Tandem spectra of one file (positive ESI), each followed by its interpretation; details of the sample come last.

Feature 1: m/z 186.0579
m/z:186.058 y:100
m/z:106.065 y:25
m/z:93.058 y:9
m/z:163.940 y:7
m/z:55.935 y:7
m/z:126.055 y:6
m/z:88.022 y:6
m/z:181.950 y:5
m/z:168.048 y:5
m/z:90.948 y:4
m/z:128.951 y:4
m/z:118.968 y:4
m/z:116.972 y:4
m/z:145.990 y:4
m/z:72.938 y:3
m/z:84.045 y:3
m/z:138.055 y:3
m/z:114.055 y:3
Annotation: Tentative composition C8H12NO2S+. (p = 0.53). Observed at 335 s.

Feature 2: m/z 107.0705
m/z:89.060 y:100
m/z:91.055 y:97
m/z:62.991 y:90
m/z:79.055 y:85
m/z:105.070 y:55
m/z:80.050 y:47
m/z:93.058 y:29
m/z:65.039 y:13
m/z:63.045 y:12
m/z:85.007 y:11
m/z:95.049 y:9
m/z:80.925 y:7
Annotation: [M+H]+ of C4H10O3, probably Diethylene glycol, OCCOCCO. Some main peaks are unassigned, so the spectrum may be mixed. Observed at 337 s.

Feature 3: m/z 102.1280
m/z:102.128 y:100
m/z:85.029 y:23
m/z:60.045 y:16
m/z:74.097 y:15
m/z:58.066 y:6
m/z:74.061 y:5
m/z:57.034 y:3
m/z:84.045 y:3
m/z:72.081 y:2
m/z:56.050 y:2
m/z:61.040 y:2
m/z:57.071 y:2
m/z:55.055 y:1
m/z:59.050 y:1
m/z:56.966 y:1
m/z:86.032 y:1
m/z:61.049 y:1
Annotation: The ion is C6H16N+. Observed at 339 s.

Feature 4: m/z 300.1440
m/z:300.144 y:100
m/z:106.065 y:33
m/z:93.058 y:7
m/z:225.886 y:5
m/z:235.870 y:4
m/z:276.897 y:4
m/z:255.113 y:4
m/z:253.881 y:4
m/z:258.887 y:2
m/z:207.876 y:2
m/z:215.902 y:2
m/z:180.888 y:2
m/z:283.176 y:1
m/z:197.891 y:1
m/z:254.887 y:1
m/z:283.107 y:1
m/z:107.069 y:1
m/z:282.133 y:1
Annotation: Formula candidates: C14H22NO6+ (score 0.41, explains 28%). By mass alone: 106.065 C7H8N+. Observed at 340 s.

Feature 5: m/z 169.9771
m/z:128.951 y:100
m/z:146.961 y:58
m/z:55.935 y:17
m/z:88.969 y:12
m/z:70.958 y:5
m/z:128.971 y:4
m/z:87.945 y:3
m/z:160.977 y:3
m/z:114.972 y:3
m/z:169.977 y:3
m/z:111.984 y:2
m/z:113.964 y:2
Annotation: Likely inorganic or metal-containing ion. (p = 0.80). Observed at 342 s.

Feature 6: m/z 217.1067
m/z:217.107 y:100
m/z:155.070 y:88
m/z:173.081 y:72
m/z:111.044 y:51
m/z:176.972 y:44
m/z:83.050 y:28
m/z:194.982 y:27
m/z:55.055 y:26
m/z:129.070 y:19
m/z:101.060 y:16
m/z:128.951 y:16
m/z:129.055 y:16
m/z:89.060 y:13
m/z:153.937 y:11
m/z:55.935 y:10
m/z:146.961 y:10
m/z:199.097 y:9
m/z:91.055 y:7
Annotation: Tentative composition C10H17O5+. (p = 0.72). Observed at 348 s.
Candidates, with the chance of each: Lactone G (AA-DEG), O=C1CCCCC(=O)OCCOCCO1 as [M+H]+: 0.44; bis(2-hydroxyethyl) hexanedioate, O=C(CCCCC(=O)OCCO)OCCO as [M+H-H2O]+: 0.07; not listed: 0.49

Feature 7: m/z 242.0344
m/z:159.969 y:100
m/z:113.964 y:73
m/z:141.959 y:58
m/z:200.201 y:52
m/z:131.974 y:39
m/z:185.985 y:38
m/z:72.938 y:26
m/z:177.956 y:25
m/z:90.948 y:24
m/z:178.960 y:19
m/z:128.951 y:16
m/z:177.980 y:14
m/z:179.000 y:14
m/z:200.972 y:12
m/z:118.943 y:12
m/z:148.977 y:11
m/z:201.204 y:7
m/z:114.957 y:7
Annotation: Likely inorganic or metal-containing ion. (p = 0.80). Observed at 348 s.

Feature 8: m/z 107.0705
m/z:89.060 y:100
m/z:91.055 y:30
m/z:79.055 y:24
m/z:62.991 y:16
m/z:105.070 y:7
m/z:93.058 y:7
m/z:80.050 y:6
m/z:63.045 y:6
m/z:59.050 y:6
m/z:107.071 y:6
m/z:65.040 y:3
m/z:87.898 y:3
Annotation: [M+H]+ of C4H10O3, probably Diethylene glycol, OCCOCCO. Class: Organooxygen compounds. (p = 0.78). Observed at 349 s.
Candidates for C4H10O3 [M+H]+, with the chance of each: Diethylene glycol, OCCOCCO: 0.78; not listed: 0.22

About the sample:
Run type: blank
Data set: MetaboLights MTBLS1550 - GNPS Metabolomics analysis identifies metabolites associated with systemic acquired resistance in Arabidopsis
